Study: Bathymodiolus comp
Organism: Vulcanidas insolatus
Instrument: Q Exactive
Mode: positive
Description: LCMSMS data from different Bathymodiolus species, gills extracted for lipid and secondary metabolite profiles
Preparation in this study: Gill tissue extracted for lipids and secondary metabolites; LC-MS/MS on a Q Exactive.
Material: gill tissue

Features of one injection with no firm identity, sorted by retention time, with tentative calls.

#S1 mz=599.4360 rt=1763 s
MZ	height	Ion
57.0343	11	C3H5O+
59.0499	100	C3H7O+
85.1014	3
87.0446	3
89.0603	11	C4H9O2+
90.9774	4
101.0602	20	C5H9O2+
115.0755	6	C6H11O2+
117.0911	22	C6H13O2+
133.0863	3
184.0734	4
220.9350	4
250.1300	3
299.8633	3
311.1540	3
316.2616	3
552.8877	3
Result: [M+H]+ of C30H62O11; a weak lead is CC(O)COC(C)COC(C)COC(C)COC(C)COCC(C)OCC(C)OCC(C)OCC(C)OCC(C)O or something close to it. Class: Organooxygen compounds.
Chance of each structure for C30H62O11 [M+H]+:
PPG (10), CC(O)COC(C)COC(C)COC(C)COC(C)COC(C)COC(C)COC(C)COC(C)COC(C)CO (0.30)
CC(O)COC(C)COC(C)COC(C)COC(C)COCC(C)OCC(C)OCC(C)OCC(C)OCC(C)O (0.13)
other (0.57)

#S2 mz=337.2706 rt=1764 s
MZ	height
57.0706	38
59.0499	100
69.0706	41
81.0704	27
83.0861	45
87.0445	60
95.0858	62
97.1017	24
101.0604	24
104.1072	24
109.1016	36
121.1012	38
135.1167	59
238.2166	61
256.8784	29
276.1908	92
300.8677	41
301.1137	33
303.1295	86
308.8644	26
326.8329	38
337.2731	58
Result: By mass alone: 135.1167 C10H15+, 121.1012 C9H13+, 109.1016 C8H13+, 104.1072 C5H14NO+, 101.0604 C5H9O2+, 97.1017 C7H13+, 95.0858 C7H11+, 87.0445 C4H7O2+, 83.0861 C6H11+, 81.0704 C6H9+, 69.0706 C5H9+, 59.0499 C3H7O+, 57.0706 C4H9+. Often a marker: 104.1072 (choline); isomers are possible.

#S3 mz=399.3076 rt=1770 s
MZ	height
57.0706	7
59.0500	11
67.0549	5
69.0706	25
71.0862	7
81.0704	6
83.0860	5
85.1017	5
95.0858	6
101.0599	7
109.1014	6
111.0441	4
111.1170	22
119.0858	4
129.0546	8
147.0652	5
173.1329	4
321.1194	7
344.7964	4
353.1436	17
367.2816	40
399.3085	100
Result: Mass differences fit CH4O to 367.2816. By mass alone: 173.1329 C13H17+, 129.0546 C6H9O3+, 119.0858 C9H11+, 111.1170 C8H15+, 111.0441 C6H7O2+, 109.1014 C8H13+, 101.0599 C5H9O2+, 95.0858 C7H11+, 85.1017 C6H13+, 83.0860 C6H11+, 81.0704 C6H9+, 71.0862 C5H11+, 69.0706 C5H9+, 67.0549 C5H7+, 57.0706 C4H9+.

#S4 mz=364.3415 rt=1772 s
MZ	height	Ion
57.0706	29	C4H9+
59.0499	8	C3H7O+
69.0705	8	C5H9+
71.0862	35	C5H11+
83.0861	4	C6H11+
85.1018	16	C6H13+
89.0602	100
90.9771	8
95.0860	8	C7H11+
101.0603	14	C5H9O2+
107.0706	7	C4H11O3+
133.0858	23
151.0963	40	C6H15O4+
266.2475	23
267.2517	11
270.8767	18
272.8739	6
274.8719	11
302.2245	9
303.2282	15
304.2231	15
338.8011	33
Result: [M+NH4]+ of C20H42O4; a weak lead is 2-[2-(2-tetradecoxyethoxy)ethoxy]ethanol, CCCCCCCCCCCCCCOCCOCCOCCO or something close to it. Class: Organooxygen compounds.
Chance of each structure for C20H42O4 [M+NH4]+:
2-[2-(2-tetradecoxyethoxy)ethoxy]ethanol, CCCCCCCCCCCCCCOCCOCCOCCO (0.57)
other (0.43)

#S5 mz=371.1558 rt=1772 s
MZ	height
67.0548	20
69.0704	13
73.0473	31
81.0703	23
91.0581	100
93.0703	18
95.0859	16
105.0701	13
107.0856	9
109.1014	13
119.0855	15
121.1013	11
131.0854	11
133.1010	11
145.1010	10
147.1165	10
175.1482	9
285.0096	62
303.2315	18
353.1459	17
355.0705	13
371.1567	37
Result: Mass differences fit H2O to 353.1459. By mass alone: 133.1010 C10H13+, 131.0854 C10H11+, 121.1013 C9H13+, 119.0855 C9H11+, 109.1014 C8H13+, 107.0856 C8H11+, 105.0701 C8H9+, 95.0859 C7H11+, 93.0703 C7H9+, 81.0703 C6H9+, 69.0704 C5H9+, 67.0548 C5H7+.

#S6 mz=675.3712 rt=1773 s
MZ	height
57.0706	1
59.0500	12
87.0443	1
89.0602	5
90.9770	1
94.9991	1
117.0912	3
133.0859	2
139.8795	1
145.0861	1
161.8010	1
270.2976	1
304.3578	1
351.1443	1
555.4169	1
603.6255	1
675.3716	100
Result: By mass alone: 145.0861 C7H13O3+, 133.0859 C6H13O3+, 117.0912 C6H13O2+, 89.0602 C4H9O2+, 87.0443 C4H7O2+, 57.0706 C4H9+. Often a marker: 89.0602 (polyethylene glycol unit); isomers are possible.

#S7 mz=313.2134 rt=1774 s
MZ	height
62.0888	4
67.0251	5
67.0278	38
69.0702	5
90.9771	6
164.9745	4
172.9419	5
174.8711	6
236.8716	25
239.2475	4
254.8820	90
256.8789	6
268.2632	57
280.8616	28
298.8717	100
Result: Composition C19H30NaO2+; not identified further. Another ion of the same compound would help confirm this. Some main peaks are unassigned, so the spectrum may be mixed.

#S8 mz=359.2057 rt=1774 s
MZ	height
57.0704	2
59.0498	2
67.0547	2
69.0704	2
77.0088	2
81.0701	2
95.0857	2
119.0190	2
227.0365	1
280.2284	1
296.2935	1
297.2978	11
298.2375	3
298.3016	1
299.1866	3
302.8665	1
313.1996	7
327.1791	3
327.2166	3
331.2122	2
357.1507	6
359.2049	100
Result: Mass differences fit CO to 331.2122, C2H4O2 to 299.1866. By mass alone: 95.0857 C7H11+, 81.0701 C6H9+, 69.0704 C5H9+, 67.0547 C5H7+, 59.0498 C3H7O+, 57.0704 C4H9+.

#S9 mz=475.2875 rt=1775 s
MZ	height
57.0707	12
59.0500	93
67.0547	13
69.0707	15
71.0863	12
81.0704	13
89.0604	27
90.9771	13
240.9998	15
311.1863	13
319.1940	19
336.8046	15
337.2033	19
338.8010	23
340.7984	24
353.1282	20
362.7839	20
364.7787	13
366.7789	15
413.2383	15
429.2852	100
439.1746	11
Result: By mass alone: 89.0604 C4H9O2+, 81.0704 C6H9+, 71.0863 C5H11+, 67.0547 C5H7+. Often a marker: 89.0604 (polyethylene glycol unit); isomers are possible.

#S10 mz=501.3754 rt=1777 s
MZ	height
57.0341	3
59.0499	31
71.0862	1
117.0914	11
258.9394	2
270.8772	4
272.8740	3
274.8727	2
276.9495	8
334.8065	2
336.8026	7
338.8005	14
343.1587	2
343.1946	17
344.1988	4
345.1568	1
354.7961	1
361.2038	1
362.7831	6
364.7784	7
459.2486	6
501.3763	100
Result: Best ion formula, uncertain: C26H54NaO7+. Another ion of the same compound would help confirm this.

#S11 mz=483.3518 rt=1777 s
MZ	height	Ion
57.0342	8	C3H5O+
59.0499	100	C3H7O+
60.0814	5
71.0860	2
85.0290	15	C4H5O2+
86.0322	5
89.0602	9	C4H9O2+
101.0601	18	C5H9O2+
104.1074	23
115.0760	2
117.0913	20	C6H13O2+
133.0854	4
184.0733	2
311.2585	6
Result: C24H51O9+; most likely C24H50O9 as [M+H]+. No structure assigned. Class: Organooxygen compounds.
Chance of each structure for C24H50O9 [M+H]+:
PPG (8), CC(O)COC(C)COC(C)COC(C)COC(C)COC(C)COC(C)COC(C)CO (0.30)
CC(O)COC(C)COC(C)COC(C)COCC(C)OCC(C)OCC(C)OCC(C)O (0.09)
other (0.61)

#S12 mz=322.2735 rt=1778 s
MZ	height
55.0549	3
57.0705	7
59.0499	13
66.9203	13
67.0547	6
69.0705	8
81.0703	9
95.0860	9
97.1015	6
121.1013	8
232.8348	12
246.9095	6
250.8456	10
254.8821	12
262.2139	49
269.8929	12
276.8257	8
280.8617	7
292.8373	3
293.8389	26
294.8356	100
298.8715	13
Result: C20H36NO2+; most likely C20H32O2 as [M+NH4]+. No structure assigned. Some main peaks are unassigned, so the spectrum may be mixed.

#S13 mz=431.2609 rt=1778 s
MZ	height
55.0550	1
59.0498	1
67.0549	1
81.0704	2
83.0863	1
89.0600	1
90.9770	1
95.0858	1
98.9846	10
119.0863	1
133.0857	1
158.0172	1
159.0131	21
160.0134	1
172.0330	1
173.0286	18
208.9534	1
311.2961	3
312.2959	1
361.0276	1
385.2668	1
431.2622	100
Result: By mass alone: 119.0863 C9H11+, 81.0704 C6H9+.

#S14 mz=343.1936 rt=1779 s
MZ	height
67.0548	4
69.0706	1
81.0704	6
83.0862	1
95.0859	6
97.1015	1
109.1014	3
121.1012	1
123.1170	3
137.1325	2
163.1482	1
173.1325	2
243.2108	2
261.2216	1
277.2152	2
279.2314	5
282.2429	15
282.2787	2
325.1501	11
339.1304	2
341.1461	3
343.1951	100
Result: By mass alone: 173.1325 C13H17+, 163.1482 C12H19+, 137.1325 C10H17+, 123.1170 C9H15+, 121.1012 C9H13+, 109.1014 C8H13+, 97.1015 C7H13+, 95.0859 C7H11+, 83.0862 C6H11+, 81.0704 C6H9+, 69.0706 C5H9+, 67.0548 C5H7+.

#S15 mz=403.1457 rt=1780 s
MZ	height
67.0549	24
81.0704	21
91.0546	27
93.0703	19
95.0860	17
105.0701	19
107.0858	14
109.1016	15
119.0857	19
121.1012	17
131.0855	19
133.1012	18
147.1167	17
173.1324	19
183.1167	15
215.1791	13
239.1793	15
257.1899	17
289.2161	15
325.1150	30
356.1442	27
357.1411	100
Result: Mass differences fit CH2O2 to 357.1411. By mass alone: 173.1324 C13H17+, 133.1012 C10H13+, 131.0855 C10H11+, 121.1012 C9H13+, 119.0857 C9H11+, 109.1016 C8H13+, 107.0858 C8H11+, 105.0701 C8H9+, 95.0860 C7H11+, 93.0703 C7H9+, 91.0546 C7H7+, 81.0704 C6H9+, 67.0549 C5H7+. Often a marker: 91.0546 (benzyl or tropylium); isomers are possible.

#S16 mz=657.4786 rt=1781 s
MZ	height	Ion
59.0499	100	C3H7O+
71.0859	4	C5H11+
89.0602	24	C4H9O2+
101.0599	28	C5H9O2+
104.1073	10
115.0758	4	C6H11O2+
117.0912	20	C6H13O2+
133.0860	5	C6H13O3+
154.0313	4
167.0685	4
260.2544	5
268.2651	5
269.8519	4
371.1575	8
559.6466	4
595.4442	6	C31H63O10+ (loss of C2H6O2)
Result: [M+H]+ of C33H68O12; best candidate, uncertain: PPG (11), CC(O)COC(C)COC(C)COC(C)COC(C)COC(C)COC(C)COC(C)COC(C)COC(C)COC(C)CO. Class: Organooxygen compounds.
Chance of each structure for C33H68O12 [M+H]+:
PPG (11), CC(O)COC(C)COC(C)COC(C)COC(C)COC(C)COC(C)COC(C)COC(C)COC(C)COC(C)CO (0.66)
other (0.34)

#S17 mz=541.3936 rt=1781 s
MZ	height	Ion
57.0342	9	C3H5O+
57.0707	2
59.0499	100	C3H7O+
71.0860	2
87.0442	2
89.0601	17	C4H9O2+
90.9772	2
101.0600	19	C5H9O2+
104.1075	3
115.0754	3
117.0912	21	C6H13O2+
133.0861	8	C6H13O3+
175.1331	2
177.1109	2
221.9504	3
268.8931	8
338.8033	2
349.1507	3
367.1635	12
368.1654	3
369.1576	9
499.1786	2
Result: Likely PPG (9), CC(O)COC(C)COC(C)COC(C)COC(C)COC(C)COC(C)COC(C)COC(C)CO or a close isomer (C27H56O10, [M+H]+). Class: Organooxygen compounds.
Chance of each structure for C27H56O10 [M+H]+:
PPG (9), CC(O)COC(C)COC(C)COC(C)COC(C)COC(C)COC(C)COC(C)COC(C)CO (0.49)
other (0.51)

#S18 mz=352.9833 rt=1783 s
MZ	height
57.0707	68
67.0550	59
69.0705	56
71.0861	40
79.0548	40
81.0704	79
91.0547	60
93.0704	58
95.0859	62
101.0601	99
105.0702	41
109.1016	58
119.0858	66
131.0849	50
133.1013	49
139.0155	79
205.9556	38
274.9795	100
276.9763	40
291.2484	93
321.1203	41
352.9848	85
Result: By mass alone: 133.1013 C10H13+, 119.0858 C9H11+, 109.1016 C8H13+, 105.0702 C8H9+, 101.0601 C5H9O2+, 95.0859 C7H11+, 93.0704 C7H9+, 91.0547 C7H7+, 81.0704 C6H9+, 79.0548 C6H7+, 71.0861 C5H11+, 69.0705 C5H9+. Often a marker: 91.0547 (benzyl or tropylium); isomers are possible.

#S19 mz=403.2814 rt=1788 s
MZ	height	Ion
67.0549	23	C5H7+
79.0547	16	C6H7+
81.0706	27	C6H9+
91.0544	20	C7H7+
95.0860	22	C7H11+
105.0701	18	C8H9+
109.1014	17	C8H13+
119.0857	16	C9H11+
121.1011	18	C9H13+
129.0184	15	C5H5O4+
133.1014	20	C10H13+
173.1326	20	C13H17+
183.1166	16	C14H15+
257.1886	18	C16H26NaO+
283.2629	20
313.1989	21
325.1153	27
331.2090	20
357.1407	85
359.1383	15
367.1605	15
403.2801	100	C23H40NaO4+ precursor
Result: Composition C23H40NaO4+; not identified further. Another ion of the same compound would help confirm this.

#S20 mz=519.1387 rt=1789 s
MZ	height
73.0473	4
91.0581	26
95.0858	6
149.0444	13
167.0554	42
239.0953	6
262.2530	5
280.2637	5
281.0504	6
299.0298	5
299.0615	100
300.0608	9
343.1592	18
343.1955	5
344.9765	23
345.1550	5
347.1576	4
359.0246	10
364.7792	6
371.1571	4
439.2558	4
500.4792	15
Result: Reads as siloxane background ion.

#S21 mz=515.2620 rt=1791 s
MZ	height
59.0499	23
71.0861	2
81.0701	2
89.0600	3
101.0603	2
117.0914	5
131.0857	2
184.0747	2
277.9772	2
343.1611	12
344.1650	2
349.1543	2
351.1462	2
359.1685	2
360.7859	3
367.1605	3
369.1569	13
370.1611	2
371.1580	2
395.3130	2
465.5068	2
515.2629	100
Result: By mass alone: 131.0857 C10H11+, 117.0914 C6H13O2+, 101.0603 C5H9O2+, 89.0600 C4H9O2+, 81.0701 C6H9+, 71.0861 C5H11+.

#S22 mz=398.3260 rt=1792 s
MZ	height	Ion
57.0706	43	C4H9+
59.0499	62	C3H7O+
67.0549	24	C5H7+
69.0706	100	C5H9+
71.0862	33	C5H11+
81.0703	34	C6H9+
83.0860	21	C6H11+
85.1016	21	C6H13+
93.0703	25	C7H9+
95.0857	31	C7H11+
107.0859	25	C8H11+
109.1015	35	C8H13+
111.1171	70	C8H15+
117.0914	21	C6H13O2+
121.1011	36	C9H13+
131.0857	20	C10H11+
135.1170	37	C10H15+
145.1013	20	C11H13+
271.2406	31
289.2532	25	C20H33O+
353.1456	24
367.2829	24
Result: A weak lead: MG 20:3, C23H40O4, [M+NH4]+.
